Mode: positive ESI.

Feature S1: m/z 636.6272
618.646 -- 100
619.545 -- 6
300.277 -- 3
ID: Best ion formula, uncertain: C41H82NO3+. Another ion of the same compound would help confirm this. Much of the strong signal is not assigned to this ion. Retention 25.0 min.

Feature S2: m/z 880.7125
184.097 -- 100 (C9H14NO3+)
597.589 -- 19
820.828 -- 18
598.619 -- 11
821.780 -- 10
862.911 -- 10
861.945 -- 8
607.649 -- 7
599.604 -- 5
594.698 -- 5
579.635 -- 4
845.877 -- 4
863.916 -- 3
ID: Tentatively the lipid PC O-44:4 (C52H98NO7P, [M+H]+). This scan alone may not settle the call. Confidence 0.68. Retention 24.9 min.

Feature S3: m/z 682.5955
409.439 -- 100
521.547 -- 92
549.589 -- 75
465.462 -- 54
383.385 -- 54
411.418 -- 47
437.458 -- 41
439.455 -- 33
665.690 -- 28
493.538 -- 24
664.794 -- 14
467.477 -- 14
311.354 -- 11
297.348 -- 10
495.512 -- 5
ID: Ion formula C41H80NO6+; adduct and structure open. This scan alone may not settle the call. Retention 24.6 min.

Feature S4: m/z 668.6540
650.644 -- 100 (C42H84NO3+)
283.263 -- 56 (C18H35O2+)
311.294 -- 55 (C20H39O2+)
300.289 -- 53 (C18H38NO2+)
282.279 -- 50 (C18H36NO+)
264.268 -- 33 (C18H34N+)
318.300 -- 23 (C18H40NO3+)
632.634 -- 20 (C42H82NO2+)
368.388 -- 16 (C24H50NO+)
265.252 -- 12 (C18H33O+)
252.268 -- 4 (C17H34N+)
312.298 -- 3
ID: Probably Cer 42:0;O3, C42H85NO4, as [M+H]+. Confidence 0.75. Retention 24.9 min.

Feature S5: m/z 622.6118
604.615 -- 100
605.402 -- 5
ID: Ion formula C40H80NO3+; adduct and structure open. This scan alone may not settle the call. Much of the strong signal is not assigned to this ion. Retention 24.5 min.

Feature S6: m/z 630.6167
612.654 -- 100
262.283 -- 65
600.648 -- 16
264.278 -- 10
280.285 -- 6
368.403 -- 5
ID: Ion formula C42H80NO2+; adduct and structure open. This scan alone may not settle the call. Much of the strong signal is not assigned to this ion. Retention 24.6 min.

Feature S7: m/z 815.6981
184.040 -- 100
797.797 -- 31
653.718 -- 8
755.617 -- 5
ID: Best ion formula, uncertain: C47H96N2O6P+. This scan alone may not settle the call. Retention 24.7 min.

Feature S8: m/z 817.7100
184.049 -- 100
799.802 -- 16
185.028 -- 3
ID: Probably SM 42:0;O2, C47H97N2O6P, as [M+H]+. This scan alone may not settle the call. Confidence 0.71. Retention 24.7 min.

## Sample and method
Organism: Homo sapiens
Instrument: LTQ Velos ETD
Study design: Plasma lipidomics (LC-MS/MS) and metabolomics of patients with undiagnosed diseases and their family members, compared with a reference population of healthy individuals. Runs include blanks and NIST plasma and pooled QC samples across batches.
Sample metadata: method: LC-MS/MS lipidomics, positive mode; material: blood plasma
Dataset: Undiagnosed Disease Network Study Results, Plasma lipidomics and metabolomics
